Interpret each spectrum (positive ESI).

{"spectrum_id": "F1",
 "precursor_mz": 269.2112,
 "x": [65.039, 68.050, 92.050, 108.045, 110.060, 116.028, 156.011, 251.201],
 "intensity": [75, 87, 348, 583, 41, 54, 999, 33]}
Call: Ion formula C16H29O3+; adduct and structure open. This scan alone may not settle the call. Much of the strong signal is not assigned to this ion. It comes off at 2.7 min.

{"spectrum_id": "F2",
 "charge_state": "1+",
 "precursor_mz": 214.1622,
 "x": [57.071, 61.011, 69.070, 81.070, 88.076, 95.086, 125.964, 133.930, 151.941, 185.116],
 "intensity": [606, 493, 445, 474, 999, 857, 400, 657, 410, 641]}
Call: Ion formula probably C12H24NS+. It comes off at 2.9 min.

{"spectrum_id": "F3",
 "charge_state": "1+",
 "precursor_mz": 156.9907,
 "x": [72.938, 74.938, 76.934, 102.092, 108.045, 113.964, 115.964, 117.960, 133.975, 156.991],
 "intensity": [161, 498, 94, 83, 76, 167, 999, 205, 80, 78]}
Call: Likely inorganic or metal-containing ion. It comes off at 2.8 min.

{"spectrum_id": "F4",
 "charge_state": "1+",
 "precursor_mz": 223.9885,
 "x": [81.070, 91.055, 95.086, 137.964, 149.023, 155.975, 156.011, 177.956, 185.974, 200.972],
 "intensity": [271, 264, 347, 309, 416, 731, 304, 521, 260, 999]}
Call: Likely inorganic or metal-containing ion. This scan alone may not settle the call. It comes off at 2.7 min.

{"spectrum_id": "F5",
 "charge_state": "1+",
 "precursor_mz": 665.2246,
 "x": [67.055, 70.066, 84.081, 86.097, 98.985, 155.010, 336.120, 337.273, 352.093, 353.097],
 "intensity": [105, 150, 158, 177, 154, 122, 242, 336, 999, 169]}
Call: Low-mass fragments fit 86.097 C5H12N+. Possible markers: 86.097 (leucine or isoleucine immonium). No formula scored well. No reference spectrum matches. It comes off at 2.8 min.

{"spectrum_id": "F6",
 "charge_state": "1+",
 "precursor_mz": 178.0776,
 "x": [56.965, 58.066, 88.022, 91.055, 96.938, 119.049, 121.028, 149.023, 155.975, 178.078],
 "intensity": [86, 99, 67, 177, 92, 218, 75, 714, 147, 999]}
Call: No formula scored well. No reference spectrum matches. It comes off at 2.8 min.

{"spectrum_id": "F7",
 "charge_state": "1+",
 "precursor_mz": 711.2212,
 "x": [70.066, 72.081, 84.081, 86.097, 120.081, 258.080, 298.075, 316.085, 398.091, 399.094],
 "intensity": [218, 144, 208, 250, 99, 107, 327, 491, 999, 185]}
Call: Low-mass fragments fit 120.081 C8H10N+, 86.097 C5H12N+. Possible markers: 86.097 (leucine or isoleucine immonium). No formula scored well. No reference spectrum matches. It comes off at 2.8 min.

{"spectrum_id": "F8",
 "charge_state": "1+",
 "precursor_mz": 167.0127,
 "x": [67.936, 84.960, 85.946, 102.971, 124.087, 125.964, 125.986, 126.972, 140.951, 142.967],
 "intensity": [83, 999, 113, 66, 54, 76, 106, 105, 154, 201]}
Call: Likely inorganic or metal-containing ion. It comes off at 2.8 min.

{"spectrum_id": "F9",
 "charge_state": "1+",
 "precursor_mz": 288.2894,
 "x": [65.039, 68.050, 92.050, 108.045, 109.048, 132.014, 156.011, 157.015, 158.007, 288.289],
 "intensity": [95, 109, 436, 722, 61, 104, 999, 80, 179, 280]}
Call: C17H38NO2+; most likely C17H34O2 as [M+NH4]+. No structure assigned. It comes off at 2.7 min.

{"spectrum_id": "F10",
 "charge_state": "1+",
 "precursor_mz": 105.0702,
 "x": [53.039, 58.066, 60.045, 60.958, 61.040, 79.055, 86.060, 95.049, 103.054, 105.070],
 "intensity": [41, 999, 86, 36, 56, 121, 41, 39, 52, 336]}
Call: Ion formula probably C8H9+. Much of the strong signal is not assigned to this ion. It comes off at 2.7 min.

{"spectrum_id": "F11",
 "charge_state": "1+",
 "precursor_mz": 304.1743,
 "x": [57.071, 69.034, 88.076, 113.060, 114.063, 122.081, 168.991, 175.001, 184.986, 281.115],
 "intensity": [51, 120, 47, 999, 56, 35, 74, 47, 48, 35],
 "label": ["C4H9+", "C4H5O+ (*C(=O)C(=C)C)", "", "C6H9O2+ (*CCOC(=O)C(=C)C)", "", "", "", "", "", ""]}
Call: [M+NH4]+ of C14H22O6, probably C=C(C)C(=O)OCCOCCOCCOC(=O)C(=C)C. It comes off at 2.6 min.
Ranked candidates for C14H22O6 [M+NH4]+: 0.71 C=C(C)C(=O)OCCOCCOCCOC(=O)C(=C)C | 0.29 none of these

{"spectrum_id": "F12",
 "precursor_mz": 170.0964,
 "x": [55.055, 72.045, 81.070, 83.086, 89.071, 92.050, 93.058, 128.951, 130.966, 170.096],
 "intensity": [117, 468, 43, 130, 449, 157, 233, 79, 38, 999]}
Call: Ion formula C12H12N+; adduct and structure open. It comes off at 2.9 min.

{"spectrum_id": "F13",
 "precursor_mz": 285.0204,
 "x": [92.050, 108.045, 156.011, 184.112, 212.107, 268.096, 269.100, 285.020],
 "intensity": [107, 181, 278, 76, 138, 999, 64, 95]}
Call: Ion formula C10H10ClN4O2S+; adduct and structure open. Much of the strong signal is not assigned to this ion. It comes off at 2.8 min.

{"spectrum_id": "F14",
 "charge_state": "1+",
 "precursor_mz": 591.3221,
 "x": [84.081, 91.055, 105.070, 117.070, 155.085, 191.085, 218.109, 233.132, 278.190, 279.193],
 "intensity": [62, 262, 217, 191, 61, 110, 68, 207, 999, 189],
 "label": ["C5H10N+", "C7H7+", "C8H9+", "C9H9+", "C12H11+", "C15H11+", "", "C18H17+", "C20H24N+", ""]}
Call: Ion formula probably C38H43N2O4+. It comes off at 2.7 min.

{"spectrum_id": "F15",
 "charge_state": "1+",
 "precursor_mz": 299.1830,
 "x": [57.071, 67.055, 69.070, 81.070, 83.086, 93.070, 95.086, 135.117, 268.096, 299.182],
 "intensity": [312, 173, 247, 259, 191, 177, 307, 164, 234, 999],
 "label": ["C4H9+", "C5H7+", "C5H9+", "C6H9+", "C6H11+", "C7H9+", "C7H11+", "C10H15+ loss of C4H13NaO5", "", "C14H28NaO5+ (precursor)"]}
Call: Ion formula probably C14H28NaO5+. It comes off at 2.9 min.

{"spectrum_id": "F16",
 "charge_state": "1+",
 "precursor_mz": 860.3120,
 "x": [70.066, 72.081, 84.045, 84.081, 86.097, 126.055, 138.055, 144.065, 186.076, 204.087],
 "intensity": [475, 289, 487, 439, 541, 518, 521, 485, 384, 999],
 "label": ["C4H8N+", "C4H10N+", "C4H6NO+", "C5H10N+", "C5H12N+", "C6H8NO2+", "C7H8NO2+", "C6H10NO3+", "C8H12NO4+", "C8H14NO5+"]}
Call: Tentatively CC(=O)NC1C(OCC2OC(O)C(NC(C)=O)C(OC3OC(COC4(C(=O)O)CC(O)C(NC(C)=O)C(C(O)C(O)CO)O4)C(O)C(O)C3O)C2O)OC(CO)C(O)C1O or a related isomer (C33H55N3O24, [M+H-H2O]+). Likely class: Organooxygen compounds. It comes off at 2.9 min.

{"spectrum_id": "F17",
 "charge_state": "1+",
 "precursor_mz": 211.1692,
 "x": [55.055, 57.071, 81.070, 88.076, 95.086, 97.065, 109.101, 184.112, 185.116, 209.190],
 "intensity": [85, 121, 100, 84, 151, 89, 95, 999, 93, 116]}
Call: C13H23O2+; most likely C13H22O2 as [M+H]+. No structure assigned. Much of the strong signal is not assigned to this ion. It comes off at 2.9 min.

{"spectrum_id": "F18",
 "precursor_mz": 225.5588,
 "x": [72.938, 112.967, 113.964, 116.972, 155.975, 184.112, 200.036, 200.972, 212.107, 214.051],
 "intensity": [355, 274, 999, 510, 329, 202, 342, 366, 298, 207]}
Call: Likely inorganic or metal-containing ion. It comes off at 2.8 min.

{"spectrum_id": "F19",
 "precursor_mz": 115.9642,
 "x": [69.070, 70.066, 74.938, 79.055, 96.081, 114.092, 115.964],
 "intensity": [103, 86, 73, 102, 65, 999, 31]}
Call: No formula scored well. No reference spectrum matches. It comes off at 2.9 min.

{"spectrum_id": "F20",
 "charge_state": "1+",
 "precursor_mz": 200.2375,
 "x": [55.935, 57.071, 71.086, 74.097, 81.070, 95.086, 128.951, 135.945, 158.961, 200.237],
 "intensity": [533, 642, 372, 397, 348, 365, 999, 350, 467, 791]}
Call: Ion formula probably C13H30N+. It comes off at 2.7 min.

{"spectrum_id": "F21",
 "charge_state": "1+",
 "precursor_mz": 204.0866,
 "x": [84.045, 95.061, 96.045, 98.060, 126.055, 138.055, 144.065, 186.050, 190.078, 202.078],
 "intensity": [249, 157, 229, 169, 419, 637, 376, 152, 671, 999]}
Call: Mass differences fit C2H4O2 to 144.065. Low-mass fragments fit 144.065 C6H10NO3+, 138.055 C7H8NO2+, 126.055 C6H8NO2+, 98.060 C5H8NO+, 96.045 C5H6NO+, 95.061 C5H7N2+, 84.045 C4H6NO+. Possible markers: 84.045 (glutamate or glutamine fragment). No formula scored well. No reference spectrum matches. It comes off at 2.7 min.

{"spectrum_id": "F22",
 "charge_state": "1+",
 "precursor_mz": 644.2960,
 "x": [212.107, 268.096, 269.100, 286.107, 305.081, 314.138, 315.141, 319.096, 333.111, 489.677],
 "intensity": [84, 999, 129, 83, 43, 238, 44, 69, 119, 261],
 "label": ["C14H14NO+", "C16H14NO3+", "", "C16H16NO4+", "C19H13O4+", "C18H20NO4+", "", "C20H15O4+", "C21H17O4+", ""]}
Call: [2M+NH4]+ of C18H19NO4; best candidate, uncertain: Coumarin 314, CCOC(=O)c1cc2cc3c4c(c2oc1=O)CCCN4CCC3. This ion alone may not settle the call. It comes off at 2.7 min.

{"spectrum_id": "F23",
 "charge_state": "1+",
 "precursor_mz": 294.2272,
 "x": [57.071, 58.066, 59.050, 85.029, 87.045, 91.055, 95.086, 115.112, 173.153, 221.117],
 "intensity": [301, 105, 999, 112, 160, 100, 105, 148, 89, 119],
 "label": ["C4H9+", "", "C3H7O+", "C4H5O2+", "C4H7O2+", "C7H7+", "C7H11+ loss of C7H21NO5", "C7H15O+ loss of C7H17NO4", "C10H21O2+ loss of C4H11NO3", ""]}
Call: C14H32NO5+; most likely C14H28O5 as [M+NH4]+. No structure assigned. It comes off at 2.8 min.

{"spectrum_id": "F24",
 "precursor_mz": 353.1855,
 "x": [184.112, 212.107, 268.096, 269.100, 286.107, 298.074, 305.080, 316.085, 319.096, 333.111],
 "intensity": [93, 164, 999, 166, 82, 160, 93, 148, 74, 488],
 "label": ["C13H14N+ loss of C8H11NO3", "C14H14NO+ loss of C7H11NO2", "C16H14NO3+ (*C(=O)c1cc2cc3c4c(c2oc1=O)CCCN4CCC3)", "", "", "", "", "", "", ""]}
Call: [M+H]+ of C21H24N2O3, probably O=C(c1cc2cc3c4c(c2oc1=O)CCCN4CCC3)N1CCCCC1. It comes off at 2.8 min.
Ranked candidates for C21H24N2O3 [M+H]+: 0.74 O=C(c1cc2cc3c4c(c2oc1=O)CCCN4CCC3)N1CCCCC1 | 0.26 none of these

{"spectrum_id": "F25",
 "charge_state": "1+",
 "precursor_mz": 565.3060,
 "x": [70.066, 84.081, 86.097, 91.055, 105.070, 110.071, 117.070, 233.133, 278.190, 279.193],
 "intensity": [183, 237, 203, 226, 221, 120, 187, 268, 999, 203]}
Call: Low-mass fragments fit 117.070 C9H9+, 110.071 C5H8N3+, 105.070 C8H9+, 91.055 C7H7+, 86.097 C5H12N+, 84.081 C5H10N+. Possible markers: 91.055 (benzyl or tropylium), 86.097 (leucine or isoleucine immonium), 84.081 (lysine or pipecolate immonium). No formula scored well. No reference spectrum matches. It comes off at 2.7 min.

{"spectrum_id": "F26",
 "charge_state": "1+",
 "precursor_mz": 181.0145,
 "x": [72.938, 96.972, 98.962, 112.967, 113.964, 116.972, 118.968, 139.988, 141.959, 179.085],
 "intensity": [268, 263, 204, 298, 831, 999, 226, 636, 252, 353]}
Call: Likely inorganic or metal-containing ion. It comes off at 2.8 min.

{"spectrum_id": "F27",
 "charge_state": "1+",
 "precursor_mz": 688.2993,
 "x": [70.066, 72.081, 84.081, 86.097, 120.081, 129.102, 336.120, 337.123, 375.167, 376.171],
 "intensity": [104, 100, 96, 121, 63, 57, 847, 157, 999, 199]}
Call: Low-mass fragments fit 129.102 C6H13N2O+, 120.081 C8H10N+, 86.097 C5H12N+, 84.081 C5H10N+. No formula scored well. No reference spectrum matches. It comes off at 2.9 min.

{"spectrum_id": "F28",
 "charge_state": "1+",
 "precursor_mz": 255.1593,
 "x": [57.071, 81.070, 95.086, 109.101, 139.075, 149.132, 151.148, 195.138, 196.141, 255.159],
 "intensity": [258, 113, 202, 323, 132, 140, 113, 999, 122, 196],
 "label": ["C4H9+ loss of C10H14O4", "C6H9+ loss of C8H14O4", "C7H11+ loss of C7H12O4", "C8H13+ loss of C6H10O4", "C8H11O2+ loss of C6H12O2", "C11H17+ loss of C3H6O4", "C11H19+ loss of C3H4O4", "C12H19O2+ loss of C2H4O2", "", "C14H23O4+ (precursor)"]}
Call: C14H23O4+; most likely C14H22O4 as [M+H]+. No structure assigned. It comes off at 2.7 min.

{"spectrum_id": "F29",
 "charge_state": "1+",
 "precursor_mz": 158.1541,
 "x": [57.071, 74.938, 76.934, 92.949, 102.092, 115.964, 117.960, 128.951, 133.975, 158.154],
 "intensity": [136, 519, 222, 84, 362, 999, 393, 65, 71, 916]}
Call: Ion formula C9H20NO+; adduct and structure open. This scan alone may not settle the call. Much of the strong signal is not assigned to this ion. It comes off at 2.7 min.

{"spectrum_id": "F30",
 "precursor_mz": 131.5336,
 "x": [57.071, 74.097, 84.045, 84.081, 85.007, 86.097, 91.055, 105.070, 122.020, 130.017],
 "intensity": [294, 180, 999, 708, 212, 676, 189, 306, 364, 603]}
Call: No formula scored well. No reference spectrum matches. It comes off at 2.8 min.

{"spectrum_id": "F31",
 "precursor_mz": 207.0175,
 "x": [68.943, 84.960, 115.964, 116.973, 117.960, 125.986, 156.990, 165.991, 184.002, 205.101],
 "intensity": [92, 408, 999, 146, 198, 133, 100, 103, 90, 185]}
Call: Likely inorganic or metal-containing ion. It comes off at 2.9 min.

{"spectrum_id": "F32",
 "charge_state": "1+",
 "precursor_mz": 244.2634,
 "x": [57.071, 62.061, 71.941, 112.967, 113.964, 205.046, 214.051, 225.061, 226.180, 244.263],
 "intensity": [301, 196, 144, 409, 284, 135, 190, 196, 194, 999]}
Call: Ion formula probably C15H34NO+. It comes off at 2.9 min.

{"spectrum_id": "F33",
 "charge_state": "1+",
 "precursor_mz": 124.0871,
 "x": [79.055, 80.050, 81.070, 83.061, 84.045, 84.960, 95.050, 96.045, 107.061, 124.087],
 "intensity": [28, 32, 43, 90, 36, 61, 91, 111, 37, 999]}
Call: Ion formula C6H10N3+; adduct and structure open. It comes off at 2.8 min.

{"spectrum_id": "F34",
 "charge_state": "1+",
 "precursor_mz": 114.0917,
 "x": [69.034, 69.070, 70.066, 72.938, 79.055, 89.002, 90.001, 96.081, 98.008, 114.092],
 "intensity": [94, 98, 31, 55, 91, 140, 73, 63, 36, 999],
 "label": ["C4H5O+ loss of C2H7N", "C5H9+ loss of CH3NO", "C4H8N+ loss of C2H4O", "", "C6H7+ loss of H2O + NH3", "", "", "C6H10N+ loss of H2O", "", "C6H12NO+ (precursor)"]}
Call: C6H12NO+; most likely C6H11NO as [M+H]+. No structure assigned. It comes off at 2.7 min.
Ranked candidates: 0.43 Caprolactam, OC1=NCCCCC1 as [M+H]+ | 0.05 Aminocaproic acid, NCCCCCC(=O)O as [M+H-H2O]+ | 0.52 none of these

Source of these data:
Species: Mus musculus
MS platform: Q Exactive
Preparation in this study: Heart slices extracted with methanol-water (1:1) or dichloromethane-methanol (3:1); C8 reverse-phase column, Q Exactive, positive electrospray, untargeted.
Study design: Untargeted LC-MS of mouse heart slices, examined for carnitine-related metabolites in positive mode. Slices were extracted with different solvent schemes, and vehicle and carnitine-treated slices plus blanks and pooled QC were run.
Run details: method: C8 column, positive mode, Q Exactive; run type: standard
Project: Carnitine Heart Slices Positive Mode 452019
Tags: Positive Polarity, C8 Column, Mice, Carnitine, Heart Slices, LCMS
